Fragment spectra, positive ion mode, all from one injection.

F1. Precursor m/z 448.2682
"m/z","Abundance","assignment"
"85.065","5","C5H9O+"
"93.070","3",""
"95.048","4",""
"95.086","5","C7H11+"
"107.087","9","C8H11+"
"126.090","4",""
"140.072","4",""
"154.086","5","C8H12NO2+"
"168.065","38","C8H10NO3+"
"169.072","6","C5H13O6+"
"182.083","100",""
"183.085","17",""
"210.074","6","C10H12NO4+"
"210.113","4","C11H16NO3+"
"222.114","4","C12H16NO3+"
"235.118","4",""
"252.121","8","C13H18NO4+"
"262.146","3",""
"306.173","14","C17H24NO4+"
"316.159","3",""
"328.191","12","C20H26NO3+"
"334.165","9","C18H24NO5+"
"346.203","21","C20H28NO4+"
"394.234","4",""
"412.251","8","C25H34NO4+ (2 H2O lost)"
"413.260","5",""
"430.261","19","C25H36NO5+ (H2O lost)"
"448.272","34","C25H38NO6+ (precursor)"
Interpretation: Ion C25H38NO6+, likely [M+H]+ of C25H37NO6; structure open. Confidence 0.84. Retention 2.6 min.

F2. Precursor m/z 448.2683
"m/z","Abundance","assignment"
"85.066","8","C5H9O+"
"95.049","12","C6H7O+"
"107.084","7","C8H11+"
"140.071","9","C7H10NO2+"
"154.087","7","C8H12NO2+"
"168.066","45","C8H10NO3+"
"169.075","9",""
"173.131","6","C13H17+"
"182.083","100",""
"183.088","32",""
"206.079","8",""
"210.071","7",""
"212.091","56","C10H14NO4+"
"219.079","9","C16H11O+"
"252.120","9",""
"258.116","6",""
"306.169","10","C17H24NO4+"
"322.110","6",""
"328.191","14","C20H26NO3+"
"334.165","14","C18H24NO5+"
"339.113","7",""
"346.201","26","C20H28NO4+"
"347.205","8",""
"371.163","12",""
"412.249","6","C25H34NO4+ (2 H2O lost)"
"430.260","24","C25H36NO5+ (H2O lost)"
"431.265","8",""
"448.265","17","C25H38NO6+ (precursor)"
Interpretation: Ion C25H38NO6+, likely [M+H]+ of C25H37NO6; structure open. Confidence 0.87. Retention 2.7 min.

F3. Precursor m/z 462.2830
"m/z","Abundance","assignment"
"85.066","8","C5H9O+"
"93.066","6",""
"107.088","18",""
"113.058","6","C6H9O2+"
"133.101","7","C10H13+"
"140.068","18",""
"141.054","25","C7H9O3+"
"168.066","21","C8H10NO3+"
"182.081","100",""
"183.095","6",""
"186.076","29","C8H12NO4+"
"206.079","7","C11H12NO3+"
"209.102","6","C8H17O6+"
"210.081","6",""
"214.068","6",""
"234.115","6","C13H16NO3+"
"252.120","7",""
"258.122","5",""
"316.158","6","C18H22NO4+"
"328.188","15",""
"346.194","15",""
"360.218","5","C21H30NO4+"
"369.671","5",""
"412.248","10","C25H34NO4+ (CH6O2 lost)"
"428.231","9",""
"430.275","5",""
"444.242","15",""
"462.286","11","C26H40NO6+ (precursor)"
Interpretation: Ion C26H40NO6+, likely [M+H]+ of C26H39NO6; structure open. This scan alone may not settle the call. Confidence 0.89. Retention 2.9 min.

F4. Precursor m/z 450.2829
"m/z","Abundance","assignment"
"124.073","6",""
"139.044","6",""
"140.068","16",""
"168.066","27","C8H10NO3+"
"182.082","100",""
"183.088","48",""
"190.087","10","C11H12NO2+"
"192.066","5","C10H10NO3+"
"196.097","9","C10H14NO3+"
"206.085","14",""
"207.089","6",""
"219.090","6",""
"220.101","5",""
"222.112","6","C12H16NO3+"
"223.122","10",""
"260.127","9","C15H18NO3+"
"290.150","16",""
"290.176","45","C17H24NO3+"
"291.189","7",""
"318.170","15","C18H24NO4+"
"337.082","5",""
"348.216","18","C20H30NO4+"
"396.256","5","C25H34NO3+ (3 H2O lost)"
"414.263","50","C25H36NO4+ (2 H2O lost)"
"415.266","12",""
"432.249","15",""
"432.283","30",""
"450.285","18","C25H40NO6+ (precursor)"
Interpretation: Best ion formula, uncertain: C25H40NO6+. Confidence 0.68. Retention 3.1 min.

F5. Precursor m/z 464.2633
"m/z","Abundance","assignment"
"85.065","14","C5H9O+"
"95.086","11","C7H11+"
"109.097","12",""
"126.092","10","C7H12NO+"
"127.112","11","C8H15O+"
"140.068","13",""
"141.052","9",""
"147.115","11","C11H15+"
"168.067","41","C8H10NO3+"
"182.081","100",""
"183.087","22",""
"186.078","17","C8H12NO4+"
"198.076","13","C9H12NO4+"
"212.091","12","C10H14NO4+"
"213.164","10","C16H21+"
"222.113","14","C12H16NO3+"
"223.118","11","C9H19O6+"
"236.127","13","C13H18NO3+"
"238.110","16","C12H16NO4+"
"320.183","26","C18H26NO4+"
"330.205","51","C20H28NO3+"
"331.205","11",""
"396.249","15",""
"414.265","21",""
"428.278","24",""
"429.270","11",""
"446.296","12",""
"464.263","11","C25H38NO7+ (precursor)"
Interpretation: Best ion formula, uncertain: C25H38NO7+. Confidence 0.58. Retention 3.3 min.

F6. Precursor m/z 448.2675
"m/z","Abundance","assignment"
"85.066","8","C5H9O+"
"95.086","14","C7H11+"
"151.062","12","C5H11O5+"
"154.052","8","C7H8NO3+"
"154.087","14","C8H12NO2+"
"168.066","65","C8H10NO3+"
"169.070","13",""
"179.059","9",""
"182.082","84",""
"183.087","22",""
"184.092","8",""
"197.069","15",""
"198.076","9","C9H12NO4+"
"206.082","29","C11H12NO3+"
"208.098","14","C11H14NO3+"
"212.093","100","C10H14NO4+"
"213.097","12",""
"220.098","14","C12H14NO3+"
"222.114","14","C12H16NO3+"
"234.115","8","C13H16NO3+"
"236.129","17","C13H18NO3+"
"264.125","9","C14H18NO4+"
"346.203","41","C20H28NO4+"
"347.204","8",""
"364.212","8","C20H30NO5+ (C5H8O lost)"
"412.250","14","C25H34NO4+ (2 H2O lost)"
"430.259","54","C25H36NO5+ (H2O lost)"
"448.271","39","C25H38NO6+ (precursor)"
Interpretation: Ion C25H38NO6+, likely [M+H]+ of C25H37NO6; structure open. Confidence 0.81. Retention 3.4 min.

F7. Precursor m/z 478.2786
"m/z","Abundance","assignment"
"85.065","7","C5H9O+"
"95.086","9","C7H11+"
"119.087","8","C9H11+"
"147.118","7","C11H15+"
"164.073","6",""
"168.067","28","C8H10NO3+"
"182.083","100",""
"183.088","7",""
"184.060","7","C8H10NO4+"
"194.081","6","C10H12NO3+"
"196.067","7",""
"196.103","11",""
"206.080","27","C11H12NO3+"
"208.102","13",""
"210.072","7",""
"212.092","14","C10H14NO4+"
"220.097","9","C12H14NO3+"
"222.121","7",""
"236.128","30","C13H18NO3+"
"237.132","6",""
"266.144","15",""
"330.210","26","C20H28NO3+"
"396.252","11","C25H34NO3+ (CH6O4 lost)"
"414.269","33","C25H36NO4+ (CH2O2 + H2O lost)"
"433.289","7",""
"460.271","35","C26H38NO6+ (H2O lost)"
"461.272","8",""
"478.283","20","C26H40NO7+ (precursor)"
Interpretation: Best ion formula, uncertain: C26H40NO7+. This scan alone may not settle the call. Confidence 0.89. Retention 3.5 min.

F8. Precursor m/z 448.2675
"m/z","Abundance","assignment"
"95.086","3",""
"140.072","4","C7H10NO2+"
"151.066","4",""
"168.066","34","C8H10NO3+"
"169.070","6",""
"180.062","3",""
"182.081","25",""
"183.088","9","C6H15O6+"
"196.097","4",""
"197.068","13",""
"197.100","3",""
"198.075","2",""
"205.076","4",""
"208.104","4",""
"212.093","100","C10H14NO4+"
"213.093","9","C14H13O2+"
"220.095","3",""
"221.102","3",""
"222.112","6","C12H16NO3+"
"223.118","3",""
"234.114","8","C13H16NO3+"
"235.119","6","C10H19O6+"
"330.213","2",""
"346.201","5","C20H28NO4+"
"347.203","3",""
"412.248","4",""
"430.260","15","C25H36NO5+ (H2O lost)"
"448.272","15","C25H38NO6+ (precursor)"
Interpretation: Best ion formula, uncertain: C25H38NO6+. Confidence 0.61. Retention 3.6 min.

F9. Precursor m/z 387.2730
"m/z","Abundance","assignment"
"79.054","11","C6H7+"
"86.065","10",""
"91.057","9",""
"93.074","10",""
"95.049","12","C6H7O+"
"105.071","40","C8H9+"
"107.086","8","C8H11+"
"108.087","5",""
"109.100","100","C8H13+"
"123.117","26","C9H15+"
"127.113","7","C8H15O+"
"133.102","27","C10H13+"
"136.976","14",""
"143.081","5",""
"151.112","32","C10H15O+"
"152.112","5",""
"152.940","7",""
"169.119","5",""
"170.954","13",""
"172.950","8",""
"183.135","14",""
"188.975","10",""
"201.154","6",""
"206.974","9",""
"230.963","6",""
"232.959","5",""
"248.968","30",""
"280.109","10",""
Interpretation: Best ion formula, uncertain: C21H39O6+. Confidence 0.65. Retention 3.6 min.

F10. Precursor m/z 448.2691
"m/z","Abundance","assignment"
"85.065","14","C5H9O+"
"107.087","13","C8H11+"
"109.102","16","C8H13+"
"140.073","8",""
"154.086","15","C8H12NO2+"
"168.066","69","C8H10NO3+"
"169.070","9",""
"182.081","100",""
"183.087","60","C6H15O6+"
"194.082","11","C10H12NO3+"
"204.070","10",""
"205.081","9",""
"208.098","57","C11H14NO3+"
"209.099","8",""
"212.092","81","C10H14NO4+"
"213.097","11",""
"222.113","11","C12H16NO3+"
"234.113","19","C13H16NO3+"
"236.126","15",""
"252.130","9",""
"278.138","8","C15H20NO4+"
"304.152","8","C17H22NO4+"
"328.194","9","C20H26NO3+"
"334.171","17",""
"346.204","19","C20H28NO4+"
"430.224","12",""
"430.264","24","C25H36NO5+ (H2O lost)"
"448.268","25","C25H38NO6+ (precursor)"
Interpretation: Best ion formula, uncertain: C25H38NO6+. Confidence 0.83. Retention 3.7 min.

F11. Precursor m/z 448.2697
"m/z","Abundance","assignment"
"107.085","12","C8H11+"
"119.086","8","C9H11+"
"140.069","15","C7H10NO2+"
"166.049","9","C8H8NO3+"
"168.065","71","C8H10NO3+"
"179.060","7",""
"182.082","76",""
"183.088","51","C6H15O6+"
"192.068","12",""
"204.066","22","C11H10NO3+"
"206.082","28","C11H12NO3+"
"207.087","20","C8H15O6+"
"208.098","100","C11H14NO3+"
"212.090","23","C10H14NO4+"
"219.090","9",""
"220.096","31","C12H14NO3+"
"221.113","16",""
"222.116","38",""
"223.120","23",""
"234.111","27","C13H16NO3+"
"235.123","25",""
"236.130","22","C13H18NO3+"
"237.124","13",""
"250.142","8","C14H20NO3+"
"330.208","28","C20H28NO3+"
"332.225","9","C20H30NO3+"
"416.243","18","C24H34NO5+ (CH4O lost)"
"448.269","52","C25H38NO6+ (precursor)"
Interpretation: Best ion formula, uncertain: C25H38NO6+. Confidence 0.83. Retention 3.7 min.

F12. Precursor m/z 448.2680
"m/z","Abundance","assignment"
"85.065","12","C5H9O+"
"129.074","8",""
"140.071","11","C7H10NO2+"
"162.059","10",""
"167.059","9",""
"168.067","40","C8H10NO3+"
"169.068","13",""
"176.073","8",""
"179.055","9","C6H11O6+"
"180.068","15",""
"182.082","99",""
"183.090","25",""
"193.072","13","C7H13O6+"
"194.082","23","C10H12NO3+"
"196.094","25",""
"198.079","10",""
"204.067","8","C11H10NO3+"
"206.080","27","C11H12NO3+"
"208.097","9","C11H14NO3+"
"222.113","14","C12H16NO3+"
"237.103","10",""
"238.107","100","C12H16NO4+"
"239.107","10","C16H15O2+"
"252.126","13",""
"318.175","21",""
"334.157","9",""
"346.203","11","C20H28NO4+"
"412.254","15",""
Interpretation: Best ion formula, uncertain: C25H38NO6+. Confidence 0.82. Retention 3.8 min.

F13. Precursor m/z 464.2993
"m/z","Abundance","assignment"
"85.065","5","C5H9O+"
"135.117","5","C10H15+"
"139.064","5",""
"140.069","5","C7H10NO2+"
"154.052","5",""
"154.088","7","C8H12NO2+"
"168.066","30","C8H10NO3+"
"182.083","100",""
"183.089","17",""
"192.064","6","C10H10NO3+"
"196.099","6","C10H14NO3+"
"197.071","7",""
"206.082","5","C11H12NO3+"
"208.100","6",""
"212.093","60","C10H14NO4+"
"215.110","6",""
"222.111","11","C12H16NO3+"
"234.113","6","C13H16NO3+"
"236.126","12","C13H18NO3+"
"238.142","7","C13H20NO3+"
"252.126","7","C13H18NO4+"
"266.140","40","C14H20NO4+"
"330.207","20","C20H28NO3+"
"336.188","5",""
"414.259","12","C25H36NO4+ (CH6O2 lost)"
"432.280","5",""
"446.303","17",""
"447.302","6",""
Interpretation: Best ion formula, uncertain: C26H42NO6+. Confidence 0.59. Retention 3.8 min.

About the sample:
Mass spectrometer: Maxis II HD Bruker q-TOF
Material: methyl 2-(2-hydroxypropanoylamino)-3-methylbutanoate
Run type: standard
Study: NIH NGC Natural Products 2406 Standards analyzed by untargeted LC-MS/MS in positive ionization mode - part 1
Tags: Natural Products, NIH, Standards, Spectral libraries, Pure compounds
